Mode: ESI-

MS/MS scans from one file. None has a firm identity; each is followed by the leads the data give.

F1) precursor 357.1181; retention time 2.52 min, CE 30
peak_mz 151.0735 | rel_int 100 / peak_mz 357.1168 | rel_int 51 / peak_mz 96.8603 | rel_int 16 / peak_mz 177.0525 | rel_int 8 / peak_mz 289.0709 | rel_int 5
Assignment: Best ion formula, uncertain: C16H21O9-. This scan alone may not settle the call. Much of the strong signal is not assigned to this ion.

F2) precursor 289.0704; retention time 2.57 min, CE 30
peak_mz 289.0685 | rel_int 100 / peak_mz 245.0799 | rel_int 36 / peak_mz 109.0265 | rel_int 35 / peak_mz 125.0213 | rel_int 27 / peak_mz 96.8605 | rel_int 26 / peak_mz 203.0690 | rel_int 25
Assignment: [M-H]- of C15H14O6; a weak lead is epicatechin, Oc1cc(O)c2c(c1)OC(c1ccc(O)c(O)c1)C(O)C2 or something close to it.

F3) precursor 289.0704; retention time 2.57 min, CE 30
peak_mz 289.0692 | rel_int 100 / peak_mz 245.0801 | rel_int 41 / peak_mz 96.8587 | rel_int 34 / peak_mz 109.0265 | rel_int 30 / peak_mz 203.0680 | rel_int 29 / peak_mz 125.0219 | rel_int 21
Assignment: [M-H]- of C15H14O6; a weak lead is epicatechin, Oc1cc(O)c2c(c1)OC(c1ccc(O)c(O)c1)C(O)C2 or something close to it.
